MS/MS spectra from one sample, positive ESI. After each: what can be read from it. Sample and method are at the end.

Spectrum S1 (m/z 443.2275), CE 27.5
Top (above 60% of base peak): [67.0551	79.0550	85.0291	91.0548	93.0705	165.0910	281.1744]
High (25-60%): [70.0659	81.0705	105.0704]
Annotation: Precursor loses C6H10O5 to 281.1744. Low-mass fragments fit 105.0704 C8H9+, 91.0548 C7H7+. Possible markers: 91.0548 (benzyl or tropylium).

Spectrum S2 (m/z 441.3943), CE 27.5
Top (above 60% of base peak): [55.0551 [C4H7+]	69.0707 [C5H9+]	111.0809 [C7H11O+]	441.3947 [C27H53O4+ (precursor)]]
High (25-60%): [57.0708 [C4H9+]	71.0863 [C5H11+]	81.0706 [C6H9+]	83.0863 [C6H11+]	85.0655 [C5H9O+]	95.0861 [C7H11+]]
Annotation: A weak lead: MG 24:1, C27H52O4, [M+H]+. (p = 0.57).

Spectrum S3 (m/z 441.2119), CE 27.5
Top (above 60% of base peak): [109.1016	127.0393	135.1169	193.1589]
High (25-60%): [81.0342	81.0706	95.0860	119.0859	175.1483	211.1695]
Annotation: Low-mass fragments fit 135.1169 C10H15+, 127.0393 C6H7O3+, 119.0859 C9H11+, 109.1016 C8H13+, 95.0860 C7H11+.

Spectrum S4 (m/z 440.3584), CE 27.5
Top (above 60% of base peak): [71.0863 [C5H11+]]
High (25-60%): [57.0708 [C4H9+]	85.1019 [C6H13+]	89.0603 [C4H9O2+]	133.0861 [C6H13O3+]	239.1487 [C10H23O6+]]
Mid (5-25%): [59.0501 [C3H7O+]	127.1486 [C9H19+]	177.1126 [C8H17O4+]	185.1906 [C12H25O+]]
Annotation: [M+NH4]+ of C22H46O7; a weak lead is CCCCCCCCCCOCCOCCOCCOCCOCCOCCO or something close to it. Likely class: Organooxygen compounds. (p = 0.61).
Ranked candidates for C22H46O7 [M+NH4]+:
- 0.61 CCCCCCCCCCOCCOCCOCCOCCOCCOCCO
- 0.06 CC(C)CCCCCCCOCCOCCOCCOCCOCCOCCO
- 0.33 something else

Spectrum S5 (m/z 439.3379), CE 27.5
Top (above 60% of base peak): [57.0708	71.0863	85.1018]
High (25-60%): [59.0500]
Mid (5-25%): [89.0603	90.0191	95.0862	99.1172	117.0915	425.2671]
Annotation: Low-mass fragments fit 117.0915 C6H13O2+, 99.1172 C7H15+.

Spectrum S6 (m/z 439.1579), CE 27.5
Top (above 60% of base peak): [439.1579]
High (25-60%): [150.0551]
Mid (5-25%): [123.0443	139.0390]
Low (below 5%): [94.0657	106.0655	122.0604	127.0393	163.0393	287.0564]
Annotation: Low-mass fragments fit 139.0390 C7H7O3+, 123.0443 C7H7O2+, 122.0604 C7H8NO+, 94.0657 C6H8N+.

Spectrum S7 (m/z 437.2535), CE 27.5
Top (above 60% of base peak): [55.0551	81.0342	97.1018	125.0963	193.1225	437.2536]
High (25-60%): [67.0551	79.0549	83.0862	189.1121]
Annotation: Low-mass fragments fit 125.0963 C8H13O+, 97.1018 C7H13+.

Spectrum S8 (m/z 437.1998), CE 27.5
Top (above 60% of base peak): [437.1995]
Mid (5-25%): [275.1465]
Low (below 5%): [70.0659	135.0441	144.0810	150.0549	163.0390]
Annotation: Precursor loses C6H10O5 to 275.1465. Low-mass fragments fit 144.0810 C10H10N+.

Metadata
Study organism: Tamarindus indica
Instrument: Q Exactive
Data set: Reference metabolome of Tamarindus indica, several tissues, redundant spectra removed
